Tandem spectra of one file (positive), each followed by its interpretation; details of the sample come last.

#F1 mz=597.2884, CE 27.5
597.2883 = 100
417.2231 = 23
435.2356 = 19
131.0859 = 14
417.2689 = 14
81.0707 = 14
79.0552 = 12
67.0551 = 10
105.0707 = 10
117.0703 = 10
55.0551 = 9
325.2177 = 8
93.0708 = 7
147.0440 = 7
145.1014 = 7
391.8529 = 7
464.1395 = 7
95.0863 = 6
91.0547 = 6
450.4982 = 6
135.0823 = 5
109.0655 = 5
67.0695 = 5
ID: Precursor loses C6H10O5 to 435.2356. Small ions: 145.1014 C11H13+, 131.0859 C10H11+, 117.0703 C9H9+, 91.0547 C7H7+.

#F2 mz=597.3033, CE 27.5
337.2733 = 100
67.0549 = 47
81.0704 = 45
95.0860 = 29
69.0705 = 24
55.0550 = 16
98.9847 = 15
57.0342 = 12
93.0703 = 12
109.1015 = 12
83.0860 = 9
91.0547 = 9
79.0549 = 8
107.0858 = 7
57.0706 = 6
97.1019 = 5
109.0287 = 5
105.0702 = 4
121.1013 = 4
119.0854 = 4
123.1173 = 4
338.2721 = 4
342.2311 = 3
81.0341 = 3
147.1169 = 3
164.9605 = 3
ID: Tentatively the lipid LPI 18:2 (C27H49O12P, [M+H]+). Confidence 0.66.
Fragment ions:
  337.2733 = C21H37O3+
  121.1013 = C9H13+
  109.1015 = C8H13+
  109.0287 = C6H5O2+
  107.0858 = C8H11+
  105.0702 = C8H9+
  98.9847 = H4O4P+
  97.1019 = C7H13+
  95.0860 = C7H11+
  93.0703 = C7H9+
  91.0547 = C7H7+
  83.0860 = C6H11+
  81.0704 = C6H9+
  79.0549 = C6H7+
  69.0705 = C5H9+
  67.0549 = C5H7+
  57.0706 = C4H9+
  57.0342 = C3H5O+
  55.0550 = C4H7+

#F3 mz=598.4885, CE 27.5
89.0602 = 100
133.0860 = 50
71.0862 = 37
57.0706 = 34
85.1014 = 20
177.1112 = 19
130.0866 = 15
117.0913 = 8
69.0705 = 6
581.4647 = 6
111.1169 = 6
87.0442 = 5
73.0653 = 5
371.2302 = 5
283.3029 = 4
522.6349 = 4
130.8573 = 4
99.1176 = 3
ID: Tentatively CCCCCCCCCCCCCCCOCCOCCOCCOCCOCCOCCOCCOCCO or a related isomer (C31H64O9, [M+NH4]+). Class: Organooxygen compounds. Confidence 0.64.
Chance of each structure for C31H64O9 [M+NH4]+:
  CCCCCCCCCCCCCCCOCCOCCOCCOCCOCCOCCOCCOCCO 0.64
  none of these 0.36
Fragment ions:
  581.4647 = C31H65O9+ (NH3 lost)
  117.0913 = C6H13O2+
  111.1169 = C8H15+
  87.0442 = C4H7O2+
  85.1014 = C6H13+
  73.0653 = C4H9O+
  71.0862 = C5H11+
  69.0705 = C5H9+
  57.0706 = C4H9+

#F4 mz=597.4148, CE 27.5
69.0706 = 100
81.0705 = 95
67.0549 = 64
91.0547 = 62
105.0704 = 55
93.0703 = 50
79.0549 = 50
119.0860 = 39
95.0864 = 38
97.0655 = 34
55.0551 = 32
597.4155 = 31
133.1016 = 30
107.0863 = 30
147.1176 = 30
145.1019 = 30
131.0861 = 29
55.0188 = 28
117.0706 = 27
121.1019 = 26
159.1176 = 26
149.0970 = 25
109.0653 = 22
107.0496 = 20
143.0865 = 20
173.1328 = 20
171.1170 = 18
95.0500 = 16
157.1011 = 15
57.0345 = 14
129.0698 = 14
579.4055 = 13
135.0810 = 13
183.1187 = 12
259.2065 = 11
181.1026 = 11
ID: Precursor loses H2O to 579.4055. Small ions: 173.1328 C13H17+, 171.1170 C13H15+, 157.1011 C12H13+, 135.0810 C9H11O+, 133.1016 C10H13+, 131.0861 C10H11+, 129.0698 C10H9+, 119.0860 C9H11+, 109.0653 C7H9O+, 107.0496 C7H7O+, 105.0704 C8H9+, 93.0703 C7H9+, 91.0547 C7H7+.

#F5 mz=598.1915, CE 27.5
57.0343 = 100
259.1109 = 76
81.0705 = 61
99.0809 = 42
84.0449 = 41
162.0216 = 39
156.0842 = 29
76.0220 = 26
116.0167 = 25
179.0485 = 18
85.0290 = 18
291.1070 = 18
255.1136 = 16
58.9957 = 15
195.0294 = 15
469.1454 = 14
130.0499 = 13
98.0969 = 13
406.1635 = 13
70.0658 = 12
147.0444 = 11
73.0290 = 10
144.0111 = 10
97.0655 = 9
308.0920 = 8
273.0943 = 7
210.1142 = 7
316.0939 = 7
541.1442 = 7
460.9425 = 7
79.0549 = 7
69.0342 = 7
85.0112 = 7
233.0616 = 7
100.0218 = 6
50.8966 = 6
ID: Small ions: 130.0499 C5H8NO3+, 99.0809 C6H11O+, 98.0969 C6H12N+, 85.0290 C4H5O2+, 84.0449 C4H6NO+, 81.0705 C6H9+, 79.0549 C6H7+, 73.0290 C3H5O2+.

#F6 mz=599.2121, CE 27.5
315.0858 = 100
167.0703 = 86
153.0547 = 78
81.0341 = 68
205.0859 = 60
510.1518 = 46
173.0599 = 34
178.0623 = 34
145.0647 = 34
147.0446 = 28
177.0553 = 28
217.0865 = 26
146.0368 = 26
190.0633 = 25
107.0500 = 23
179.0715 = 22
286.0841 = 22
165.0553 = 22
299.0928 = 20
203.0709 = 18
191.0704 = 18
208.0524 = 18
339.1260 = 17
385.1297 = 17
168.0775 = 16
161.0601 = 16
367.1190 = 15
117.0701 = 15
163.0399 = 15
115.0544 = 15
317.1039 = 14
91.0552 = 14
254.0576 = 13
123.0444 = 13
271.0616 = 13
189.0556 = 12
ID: Likely formula C31H34O12 ([M+H]+, ion C31H35O12+). Confidence 0.75.
Fragment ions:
  510.1518 = C27H26O10+•
  385.1297 = C21H21O7+
  367.1190 = C21H19O6+
  315.0858 = C17H15O6+
  286.0841 = C16H14O5+•
  254.0576 = C15H10O4+•
  217.0865 = C13H13O3+
  208.0524 = C14H8O2+•
  205.0859 = C12H13O3+
  203.0709 = C12H11O3+
  191.0704 = C11H11O3+
  190.0633 = C11H10O3+•
  189.0556 = C11H9O3+
  178.0623 = C10H10O3+•
  177.0553 = C10H9O3+
  173.0599 = C11H9O2+
  168.0775 = C9H12O3+•
  167.0703 = C9H11O3+
  165.0553 = C9H9O3+
  163.0399 = C9H7O3+
  161.0601 = C10H9O2+
  153.0547 = C8H9O3+
  147.0446 = C9H7O2+
  146.0368 = C9H6O2+•
  145.0647 = C10H9O+
  123.0444 = C7H7O2+
  117.0701 = C9H9+
  115.0544 = C9H7+
  107.0500 = C7H7O+
  91.0552 = C7H7+
  81.0341 = C5H5O+

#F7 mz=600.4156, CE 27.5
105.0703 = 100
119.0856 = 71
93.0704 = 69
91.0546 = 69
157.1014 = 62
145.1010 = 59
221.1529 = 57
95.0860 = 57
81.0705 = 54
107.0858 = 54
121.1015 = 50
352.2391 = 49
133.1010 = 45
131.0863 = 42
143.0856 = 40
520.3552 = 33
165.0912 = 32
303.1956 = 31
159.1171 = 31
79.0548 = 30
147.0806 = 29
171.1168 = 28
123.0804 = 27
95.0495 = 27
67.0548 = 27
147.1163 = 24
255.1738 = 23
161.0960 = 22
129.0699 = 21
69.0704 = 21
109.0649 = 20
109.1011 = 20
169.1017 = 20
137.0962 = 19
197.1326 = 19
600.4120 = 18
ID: Small ions: 171.1168 C13H15+, 169.1017 C13H13+, 159.1171 C12H15+, 157.1014 C12H13+, 145.1010 C11H13+, 143.0856 C11H11+, 137.0962 C9H13O+, 133.1010 C10H13+, 129.0699 C10H9+, 123.0804 C8H11O+, 121.1015 C9H13+, 119.0856 C9H11+, 109.1011 C8H13+, 109.0649 C7H9O+, 107.0858 C8H11+, 105.0703 C8H9+, 95.0860 C7H11+, 95.0495 C6H7O+, 93.0704 C7H9+, 91.0546 C7H7+, 79.0548 C6H7+, 69.0704 C5H9+, 67.0548 C5H7+.

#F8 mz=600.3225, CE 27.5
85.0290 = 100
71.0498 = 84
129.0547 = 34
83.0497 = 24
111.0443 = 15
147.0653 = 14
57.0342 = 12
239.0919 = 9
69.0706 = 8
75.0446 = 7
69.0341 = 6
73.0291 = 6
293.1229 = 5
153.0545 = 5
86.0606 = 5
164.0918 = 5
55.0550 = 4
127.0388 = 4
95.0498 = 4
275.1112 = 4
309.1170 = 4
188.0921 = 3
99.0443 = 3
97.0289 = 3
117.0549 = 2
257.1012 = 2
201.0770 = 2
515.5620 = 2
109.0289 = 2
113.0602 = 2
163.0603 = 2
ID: Ion formula probably C26H50NO14+. Confidence 0.61.
Fragment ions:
  293.1229 = C12H21O8+
  239.0919 = C12H15O5+
  164.0918 = C6H14NO4+
  153.0545 = C8H9O3+
  147.0653 = C6H11O4+
  129.0547 = C6H9O3+
  127.0388 = C6H7O3+
  111.0443 = C6H7O2+
  85.0290 = C4H5O2+
  83.0497 = C5H7O+
  75.0446 = C3H7O2+
  73.0291 = C3H5O2+
  71.0498 = C4H7O+
  69.0706 = C5H9+
  69.0341 = C4H5O+
  57.0342 = C3H5O+
  55.0550 = C4H7+

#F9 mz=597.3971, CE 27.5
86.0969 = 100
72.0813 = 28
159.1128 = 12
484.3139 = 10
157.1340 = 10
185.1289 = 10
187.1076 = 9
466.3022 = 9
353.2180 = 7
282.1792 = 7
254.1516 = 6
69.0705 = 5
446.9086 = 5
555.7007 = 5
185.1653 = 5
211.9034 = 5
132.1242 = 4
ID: Ion formula probably C29H53N6O7+. Confidence 0.61.
Fragment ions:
  484.3139 = C23H42N5O6+ (C6H11NO lost)
  466.3022 = C23H40N5O5+ (C6H13NO2 lost)
  353.2180 = C17H29N4O4+
  187.1076 = C8H15N2O3+
  185.1653 = C10H21N2O+
  185.1289 = C9H17N2O2+
  159.1128 = C7H15N2O2+
  157.1340 = C8H17N2O+
  86.0969 = C5H12N+
  72.0813 = C4H10N+
  69.0705 = C5H9+

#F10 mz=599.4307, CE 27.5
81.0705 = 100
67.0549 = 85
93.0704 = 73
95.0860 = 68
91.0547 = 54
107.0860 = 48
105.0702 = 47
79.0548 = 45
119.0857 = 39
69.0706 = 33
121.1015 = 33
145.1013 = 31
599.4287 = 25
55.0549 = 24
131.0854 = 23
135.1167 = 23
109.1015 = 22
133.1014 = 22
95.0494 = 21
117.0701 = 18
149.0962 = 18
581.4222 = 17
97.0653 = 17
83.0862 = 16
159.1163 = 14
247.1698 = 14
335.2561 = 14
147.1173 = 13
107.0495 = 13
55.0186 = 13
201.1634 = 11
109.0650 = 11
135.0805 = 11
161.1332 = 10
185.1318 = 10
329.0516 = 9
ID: Precursor loses H2O to 581.4222. Small ions: 161.1332 C12H17+, 149.0962 C10H13O+, 147.1173 C11H15+, 145.1013 C11H13+, 135.1167 C10H15+, 135.0805 C9H11O+, 133.1014 C10H13+, 131.0854 C10H11+, 121.1015 C9H13+, 119.0857 C9H11+, 117.0701 C9H9+, 109.1015 C8H13+, 109.0650 C7H9O+, 107.0860 C8H11+, 107.0495 C7H7O+, 105.0702 C8H9+, 97.0653 C6H9O+, 95.0860 C7H11+, 95.0494 C6H7O+, 93.0704 C7H9+, 91.0547 C7H7+, 81.0705 C6H9+, 79.0548 C6H7+.

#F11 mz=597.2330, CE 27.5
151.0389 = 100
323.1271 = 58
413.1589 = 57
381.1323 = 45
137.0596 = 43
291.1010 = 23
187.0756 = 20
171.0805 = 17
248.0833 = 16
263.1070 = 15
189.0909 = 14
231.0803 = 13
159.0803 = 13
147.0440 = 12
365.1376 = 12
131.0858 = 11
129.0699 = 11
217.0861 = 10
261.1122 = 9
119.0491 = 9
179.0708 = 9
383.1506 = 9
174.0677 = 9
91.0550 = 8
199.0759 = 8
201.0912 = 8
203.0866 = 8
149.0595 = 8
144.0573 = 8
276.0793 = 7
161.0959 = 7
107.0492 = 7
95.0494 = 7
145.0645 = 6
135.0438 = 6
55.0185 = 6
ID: Ion formula probably C32H37O11+. Confidence 0.83.
Fragment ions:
  413.1589 = C23H25O7+ (C9H12O4 lost)
  383.1506 = C22H23O6+
  365.1376 = C22H21O5+
  323.1271 = C20H19O4+
  291.1010 = C19H15O3+
  263.1070 = C18H15O2+
  261.1122 = C15H17O4+
  248.0833 = C17H12O2+•
  231.0803 = C17H11O+
  217.0861 = C13H13O3+
  203.0866 = C16H11+
  201.0912 = C13H13O2+
  199.0759 = C13H11O2+
  189.0909 = C12H13O2+
  187.0756 = C12H11O2+
  179.0708 = C10H11O3+
  171.0805 = C12H11O+
  161.0959 = C11H13O+
  159.0803 = C11H11O+
  151.0389 = C8H7O3+
  149.0595 = C9H9O2+
  147.0440 = C9H7O2+
  145.0645 = C10H9O+
  137.0596 = C8H9O2+
  135.0438 = C8H7O2+
  131.0858 = C10H11+
  129.0699 = C10H9+
  119.0491 = C8H7O+
  107.0492 = C7H7O+
  95.0494 = C6H7O+
  91.0550 = C7H7+
  55.0185 = C3H3O+

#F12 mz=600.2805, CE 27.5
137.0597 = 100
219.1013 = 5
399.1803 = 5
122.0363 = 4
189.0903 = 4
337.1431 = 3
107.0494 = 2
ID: Formula candidates: C32H42NO10+ 0.77. Under C32H42NO10+: assigned ions: 399.1803 C23H27O6+, 219.1013 C13H15O3+, 137.0597 C8H9O2+.

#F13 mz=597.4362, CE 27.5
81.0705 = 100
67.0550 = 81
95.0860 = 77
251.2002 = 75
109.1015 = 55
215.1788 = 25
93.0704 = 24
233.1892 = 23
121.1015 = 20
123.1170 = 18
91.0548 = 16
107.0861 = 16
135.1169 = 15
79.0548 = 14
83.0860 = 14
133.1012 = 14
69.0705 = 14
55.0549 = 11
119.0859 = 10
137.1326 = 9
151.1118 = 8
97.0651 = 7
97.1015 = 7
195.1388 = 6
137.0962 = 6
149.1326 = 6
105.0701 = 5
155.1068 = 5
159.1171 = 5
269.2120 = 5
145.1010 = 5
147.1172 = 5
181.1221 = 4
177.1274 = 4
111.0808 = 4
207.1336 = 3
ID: Small ions: 159.1171 C12H15+, 155.1068 C9H15O2+, 151.1118 C10H15O+, 149.1326 C11H17+, 137.1326 C10H17+, 137.0962 C9H13O+, 135.1169 C10H15+, 133.1012 C10H13+, 123.1170 C9H15+, 121.1015 C9H13+, 119.0859 C9H11+, 109.1015 C8H13+, 107.0861 C8H11+, 105.0701 C8H9+, 97.1015 C7H13+, 97.0651 C6H9O+, 95.0860 C7H11+, 93.0704 C7H9+, 91.0548 C7H7+, 83.0860 C6H11+, 81.0705 C6H9+, 79.0548 C6H7+.

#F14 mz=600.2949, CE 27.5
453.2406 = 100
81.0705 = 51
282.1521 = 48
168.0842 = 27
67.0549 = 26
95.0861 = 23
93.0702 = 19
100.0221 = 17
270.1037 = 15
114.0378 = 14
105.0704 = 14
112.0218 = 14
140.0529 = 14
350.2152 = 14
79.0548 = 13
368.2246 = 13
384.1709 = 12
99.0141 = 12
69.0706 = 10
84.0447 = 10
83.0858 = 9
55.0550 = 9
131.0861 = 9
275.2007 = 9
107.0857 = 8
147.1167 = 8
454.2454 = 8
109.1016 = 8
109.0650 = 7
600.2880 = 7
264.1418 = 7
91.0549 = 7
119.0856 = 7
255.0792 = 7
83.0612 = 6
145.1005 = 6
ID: Formula candidates: C28H46N3O9S+ 0.22. Small ions: 147.1167 C11H15+, 131.0861 C10H11+, 119.0856 C9H11+, 109.1016 C8H13+, 109.0650 C7H9O+, 107.0857 C8H11+, 105.0704 C8H9+, 95.0861 C7H11+, 93.0702 C7H9+, 91.0549 C7H7+, 84.0447 C4H6NO+, 83.0858 C6H11+, 81.0705 C6H9+, 79.0548 C6H7+.

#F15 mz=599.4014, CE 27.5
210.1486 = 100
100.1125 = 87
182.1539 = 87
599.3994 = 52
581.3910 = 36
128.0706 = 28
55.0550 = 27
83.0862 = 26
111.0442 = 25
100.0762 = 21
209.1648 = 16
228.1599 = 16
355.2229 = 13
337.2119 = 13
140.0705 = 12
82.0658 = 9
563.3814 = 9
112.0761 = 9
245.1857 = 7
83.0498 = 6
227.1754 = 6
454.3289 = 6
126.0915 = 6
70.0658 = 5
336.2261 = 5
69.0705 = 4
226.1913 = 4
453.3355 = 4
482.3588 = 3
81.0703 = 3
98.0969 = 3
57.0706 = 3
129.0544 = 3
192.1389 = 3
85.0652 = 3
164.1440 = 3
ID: Formula candidates: C30H55N4O8+ 0.29. Precursor loses H2O to 581.3910. Small ions: 140.0705 C7H10NO2+, 128.0706 C6H10NO2+, 126.0915 C7H12NO+, 112.0761 C6H10NO+, 111.0442 C6H7O2+, 100.1125 C6H14N+, 100.0762 C5H10NO+, 83.0862 C6H11+, 83.0498 C5H7O+.

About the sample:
Organism listed for the study: Ginkgo biloba
Instrument: Q Exactive
Title: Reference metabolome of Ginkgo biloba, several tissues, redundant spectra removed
